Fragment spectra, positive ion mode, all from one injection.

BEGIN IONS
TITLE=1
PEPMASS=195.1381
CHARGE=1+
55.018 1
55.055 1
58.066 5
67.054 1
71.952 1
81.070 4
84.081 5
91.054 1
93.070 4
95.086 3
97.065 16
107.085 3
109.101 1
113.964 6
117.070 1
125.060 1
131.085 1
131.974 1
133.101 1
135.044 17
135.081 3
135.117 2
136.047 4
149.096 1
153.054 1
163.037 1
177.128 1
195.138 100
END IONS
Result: Fragments with one fitting formula: 149.096 C10H13O+, 135.117 C10H15+, 135.081 C9H11O+, 133.101 C10H13+, 125.060 C7H9O2+, 109.101 C8H13+, 107.085 C8H11+, 97.065 C6H9O+, 95.086 C7H11+, 93.070 C7H9+, 91.054 C7H7+, 81.070 C6H9+, 67.054 C5H7+, 58.066 C3H8N+, 55.055 C4H7+, 55.018 C3H3O+. Eluted at 143 s.

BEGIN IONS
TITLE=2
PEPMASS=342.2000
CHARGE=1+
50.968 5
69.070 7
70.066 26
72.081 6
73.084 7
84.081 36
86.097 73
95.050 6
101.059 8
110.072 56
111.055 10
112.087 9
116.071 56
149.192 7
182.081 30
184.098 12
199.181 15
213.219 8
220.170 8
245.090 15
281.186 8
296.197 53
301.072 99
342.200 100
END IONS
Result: Fragments with one fitting formula: 116.071 C5H10NO2+, 112.087 C5H10N3+, 111.055 C5H7N2O+, 110.072 C5H8N3+, 86.097 C5H12N+, 84.081 C5H10N+, 72.081 C4H10N+, 70.066 C4H8N+, 69.070 C5H9+. Often a marker: 110.072 (histidine immonium), 86.097 (leucine or isoleucine immonium), 84.081 (lysine or pipecolate immonium); isomers are possible. Eluted at 144 s.

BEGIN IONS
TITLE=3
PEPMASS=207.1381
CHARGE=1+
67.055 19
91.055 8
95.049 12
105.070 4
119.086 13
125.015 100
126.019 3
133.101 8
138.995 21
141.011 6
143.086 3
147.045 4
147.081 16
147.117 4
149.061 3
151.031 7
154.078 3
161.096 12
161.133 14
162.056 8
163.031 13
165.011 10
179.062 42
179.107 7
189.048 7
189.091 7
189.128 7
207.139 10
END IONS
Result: Ion formula C13H19O2+; adduct and structure open. A better scan would help confirm this. Some main peaks are unassigned, so the spectrum may be mixed. Eluted at 144 s.

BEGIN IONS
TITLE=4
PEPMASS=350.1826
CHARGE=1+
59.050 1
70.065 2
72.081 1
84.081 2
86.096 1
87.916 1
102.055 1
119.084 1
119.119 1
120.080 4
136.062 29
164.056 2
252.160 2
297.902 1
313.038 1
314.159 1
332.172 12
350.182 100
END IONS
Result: Tentative formulas, best first: C16H24N5O4+, score 0.80. The first would be C16H23N5O4 as [M+H]+. If C16H24N5O4+: assigned ions: 332.172 C16H22N5O3+, 252.160 C14H22NO3+, 164.056 C6H6N5O+, 136.062 C5H6N5+, 120.080 C8H10N+, 102.055 C4H8NO2+, 86.096 C5H12N+, 84.081 C5H10N+, 70.065 C4H8N+. Precursor loses H2O to 332.172. Eluted at 144 s.

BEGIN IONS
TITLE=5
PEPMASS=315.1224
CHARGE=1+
70.065 5
72.081 4
84.081 5
86.096 4
123.044 100 C7H7O2+
137.059 26 C8H9O2+
140.071 3
149.059 12 C9H9O2+
156.138 3
161.060 10 C10H9O2+
173.060 4
175.075 9 C11H11O2+
187.075 11 C12H11O2+
268.073 3
279.102 10 C18H15O3+ loss of 2 H2O
285.112 4
297.112 39 C18H17O4+ loss of H2O
END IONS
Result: C18H19O5+; most likely C18H18O5 as [M+H]+. No structure assigned. Eluted at 145 s.

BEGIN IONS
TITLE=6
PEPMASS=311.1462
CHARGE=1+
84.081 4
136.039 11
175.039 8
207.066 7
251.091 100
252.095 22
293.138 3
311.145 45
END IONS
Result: Tentative composition C12H19N6O4+. Another ion of the same compound would help confirm this. Eluted at 145 s.

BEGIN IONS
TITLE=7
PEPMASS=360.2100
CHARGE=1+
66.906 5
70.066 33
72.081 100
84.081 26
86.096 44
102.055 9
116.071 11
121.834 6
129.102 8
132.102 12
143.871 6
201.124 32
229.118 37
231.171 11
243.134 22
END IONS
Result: Fragments with one fitting formula: 132.102 C6H14NO2+, 129.102 C6H13N2O+, 116.071 C5H10NO2+, 102.055 C4H8NO2+, 86.096 C5H12N+, 84.081 C5H10N+, 72.081 C4H10N+, 70.066 C4H8N+. Often a marker: 86.096 (leucine or isoleucine immonium), 84.081 (lysine or pipecolate immonium), 70.066 (proline immonium); isomers are possible. Eluted at 146 s.

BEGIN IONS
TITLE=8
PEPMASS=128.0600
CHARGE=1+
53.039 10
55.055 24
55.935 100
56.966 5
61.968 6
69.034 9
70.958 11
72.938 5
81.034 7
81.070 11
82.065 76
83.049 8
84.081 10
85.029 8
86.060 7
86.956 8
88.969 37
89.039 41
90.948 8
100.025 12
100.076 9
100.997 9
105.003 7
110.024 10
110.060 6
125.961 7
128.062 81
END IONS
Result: Fragments with one fitting formula: 85.029 C4H5O2+, 83.049 C5H7O+, 82.065 C5H8N+, 81.034 C5H5O+, 69.034 C4H5O+, 55.055 C4H7+, 53.039 C4H5+. Eluted at 146 s.

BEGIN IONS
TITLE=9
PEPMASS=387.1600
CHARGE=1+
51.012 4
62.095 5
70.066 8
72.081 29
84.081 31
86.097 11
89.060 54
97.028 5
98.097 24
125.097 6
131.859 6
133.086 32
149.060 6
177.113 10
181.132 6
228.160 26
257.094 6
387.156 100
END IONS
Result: Tentative formulas, best first: C13H27N2O11+, score 0.38. Fragments with one fitting formula: 133.086 C6H13O3+, 98.097 C6H12N+, 97.028 C5H5O2+, 89.060 C4H9O2+, 86.097 C5H12N+, 84.081 C5H10N+, 72.081 C4H10N+, 70.066 C4H8N+. Often a marker: 133.086 (polyethylene glycol unit), 89.060 (polyethylene glycol unit), 86.097 (leucine or isoleucine immonium); isomers are possible. Eluted at 147 s.

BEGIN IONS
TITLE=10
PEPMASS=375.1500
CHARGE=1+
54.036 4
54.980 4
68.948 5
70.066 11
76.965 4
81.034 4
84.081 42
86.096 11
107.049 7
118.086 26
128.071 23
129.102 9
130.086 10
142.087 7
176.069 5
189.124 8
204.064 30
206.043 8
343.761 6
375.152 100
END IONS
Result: Fragments with one fitting formula: 142.087 C7H12NO2+, 130.086 C6H12NO2+, 129.102 C6H13N2O+, 128.071 C6H10NO2+, 118.086 C5H12NO2+, 107.049 C7H7O+, 86.096 C5H12N+, 84.081 C5H10N+, 81.034 C5H5O+, 70.066 C4H8N+. Often a marker: 86.096 (leucine or isoleucine immonium), 84.081 (lysine or pipecolate immonium), 70.066 (proline immonium); isomers are possible. Eluted at 147 s.

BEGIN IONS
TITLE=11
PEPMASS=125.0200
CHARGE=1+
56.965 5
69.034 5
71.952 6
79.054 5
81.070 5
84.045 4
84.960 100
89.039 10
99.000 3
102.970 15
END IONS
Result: Likely inorganic or metal-containing ion. Eluted at 147 s.

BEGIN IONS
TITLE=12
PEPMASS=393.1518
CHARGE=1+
62.998 4
70.065 11 C4H8N+
72.081 7 C4H10N+
84.081 23 C5H10N+
86.096 26 C5H12N+
110.071 12 C5H8N3+
116.070 9 C5H10NO2+
120.080 6 C8H10N+
121.101 6 C9H13+
166.061 31 C7H8N3O2+
204.139 6
216.088 100
230.104 7 C11H12N5O+
240.089 42 C12H10N5O+
271.296 6
300.109 71 C14H14N5O3+ loss of C2H7NO3
317.793 6
375.143 7
393.155 27 C16H21N6O6+ precursor
END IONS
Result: Tentatively COC(=O)NC(C(=O)OC)C(O)Cc1c(C)nc2n(C)c3nc[nH]c3c(=O)n12 (C16H20N6O6, [M+H]+). Class: Carboxylic acids and derivatives. Eluted at 148 s.
Structure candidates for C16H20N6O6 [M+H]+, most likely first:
- COC(=O)NC(C(=O)OC)C(O)Cc1c(C)nc2n(C)c3nc[nH]c3c(=O)n12 (63%)
- none of these (37%)

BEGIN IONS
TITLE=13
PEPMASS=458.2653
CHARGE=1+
58.066 5 C3H8N+
70.065 14 C4H8N+
72.081 67 C4H10N+
73.979 3
84.081 7 C5H10N+
106.050 5 C3H8NO3+
110.071 4
210.990 4
267.102 7 C17H15O3+
295.096 15
308.076 4
313.764 4
324.158 18
352.151 4
370.165 100 C21H24NO5+ loss of C4H12N2
371.169 7
387.191 25 C21H27N2O5+ loss of C4H9N
395.662 4
441.239 37 C25H33N2O5+ loss of NH3
458.266 82 C25H36N3O5+ precursor
END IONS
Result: Tentative composition C25H36N3O5+. A better scan would help confirm this. Eluted at 148 s.

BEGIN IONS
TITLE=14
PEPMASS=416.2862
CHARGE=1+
70.065 10
84.081 11
86.097 19
89.060 100 C4H9O2+
96.103 4
110.071 20
116.071 5
130.087 6
133.086 84 C6H13O3+
145.001 5
177.113 32 C8H17O4+
319.135 4
371.229 33 C16H35O9+ loss of C2H7N
END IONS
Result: C18H42NO9+; most likely C18H38O9 as [M+NH4]+. No structure assigned. Class: Organooxygen compounds. Eluted at 148 s.
Structure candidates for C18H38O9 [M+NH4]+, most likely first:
- 3,6,9,12,15,18,21,24-octaoxahexacosan-1-ol, CCOCCOCCOCCOCCOCCOCCOCCOCCO (41%)
- none of these (59%)

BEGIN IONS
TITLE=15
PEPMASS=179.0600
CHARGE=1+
56.965 5
67.055 11 C5H7+
91.054 11 C7H7+ loss of C4H5Cl
105.070 4
119.049 21
119.086 11 C9H11+ loss of C2HCl
124.076 16
125.015 100 C7H6Cl+ loss of C4H6
133.065 4
133.101 9
136.076 3
137.060 15
155.975 5
161.096 5
END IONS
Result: C11H12Cl+; most likely C11H11Cl as [M+H]+. No structure assigned. Class: Benzene and substituted derivatives. Eluted at 149 s.

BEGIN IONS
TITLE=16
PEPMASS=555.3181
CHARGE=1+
84.081 4 C5H10N+
100.076 100 C5H10NO+
147.925 4
155.118 25 C8H15N2O+
171.150 10 C9H19N2O+
421.212 5 C25H29N2O4+
438.239 5 C25H32N3O4+
537.308 27 C30H41N4O5+ loss of H2O
555.317 46 C30H43N4O6+ precursor
END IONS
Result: Tentative composition C30H43N4O6+. A better scan would help confirm this. Eluted at 150 s.

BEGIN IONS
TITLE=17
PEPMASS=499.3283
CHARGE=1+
70.065 11 C4H8N+
72.081 10 C4H10N+
84.081 37 C5H10N+
86.097 8 C5H12N+
110.072 14 C5H8N3+
112.112 95 C7H14N+
116.071 14 C5H10NO2+
129.139 47 C7H17N2+
156.077 27 C6H10N3O2+
206.118 63 C12H16NO2+
250.200 6
277.190 8 C16H25N2O2+
371.348 7
499.329 100 C28H43N4O4+ precursor
END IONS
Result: C28H43N4O4+; most likely C28H42N4O4 as [M+H]+. No structure assigned. Class: Phenols. A better scan would help confirm this. Eluted at 150 s.
Structure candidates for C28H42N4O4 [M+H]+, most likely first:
- O=C(CCc1ccccc1O)NCCCNCCCCNCCCNC(=O)CCc1ccccc1O (14%)
- NCCCNCCCCN(CCCNC(=O)CCc1ccc(O)cc1)C(=O)CCc1ccc(O)cc1 (in silico) (6%)
- O=C(CCc1ccc(O)cc1)NCCCNCCCCNCCCNC(=O)CCc1ccc(O)cc1 (3%)
- none of these (77%)

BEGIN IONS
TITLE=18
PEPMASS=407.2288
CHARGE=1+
59.968 3
66.882 4
70.065 9 C4H8N+
84.081 33 C5H10N+
86.097 5 C5H12N+
129.102 20 C6H13N2O+
152.070 6 C8H10NO2+
255.065 8
256.069 6
260.165 5 C16H22NO2+
325.201 6
328.201 7 C19H26N3O2+ loss of CH5NO3
349.185 38
361.223 78 C19H29N4O3+ loss of CH2O2
362.222 6
389.241 7
407.231 100 C20H31N4O5+ precursor
END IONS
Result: Tentative composition C20H31N4O5+. The call may need more than this one scan. Eluted at 151 s.
Structure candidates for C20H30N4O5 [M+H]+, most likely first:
- Ile-Gln-Phe, CCC(C)C(N)C(=O)NC(CCC(N)=O)C(=O)NC(Cc1ccccc1)C(=O)O (16%)
- Leu-Gln-Phe, CC(C)CC(N)C(=O)NC(CCC(N)=O)C(=O)NC(Cc1ccccc1)C(=O)O (5%)
- none of these (79%)

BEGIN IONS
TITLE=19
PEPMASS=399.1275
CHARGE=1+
55.000 4
70.066 11 C4H8N+
71.049 20 C4H7O+
72.081 6 C4H10N+
84.081 29 C5H10N+
86.097 8 C5H12N+
110.071 31 C5H8N3+
114.876 5
116.070 6 C5H10NO2+
120.874 5
129.102 10 C6H13N2O+
148.076 6 C9H10NO+
157.060 6 C6H9N2O3+
158.045 7 C6H8NO4+
166.086 26 C9H12NO2+
194.081 12 C10H12NO3+
352.223 23
399.126 100 C17H20N4NaO6+ precursor
END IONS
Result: Likely Riboflavin, Cc1cc2nc3c(=O)[nH]c(=O)nc-3n(CC(O)C(O)C(O)CO)c2cc1C (C17H20N4O6, [M+Na]+). A better scan would help confirm this. Eluted at 151 s.
Structure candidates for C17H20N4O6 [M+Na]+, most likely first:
- Riboflavin, Cc1cc2nc3c(=O)[nH]c(=O)nc-3n(CC(O)C(O)C(O)CO)c2cc1C (77%)
- none of these (23%)

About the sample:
Species: Mus musculus
MS platform: Q Exactive
Preparation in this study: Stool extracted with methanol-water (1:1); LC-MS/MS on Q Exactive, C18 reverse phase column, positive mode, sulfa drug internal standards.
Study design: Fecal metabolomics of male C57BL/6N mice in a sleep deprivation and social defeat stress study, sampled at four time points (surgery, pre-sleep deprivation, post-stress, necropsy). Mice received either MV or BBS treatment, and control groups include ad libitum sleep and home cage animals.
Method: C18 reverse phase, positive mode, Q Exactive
Latitude and longitude as deposited: 42.06 N, 87.67 W
Strain: C57BL/6N
Time: surgery
Treatment: MV
Material: stool
Extract: methanol-water (1:1)
Sleep: ad libitum
Title: ONR Primary - Stool
Tags: sleep, GNPS, ONR, Stool, Metabolomics
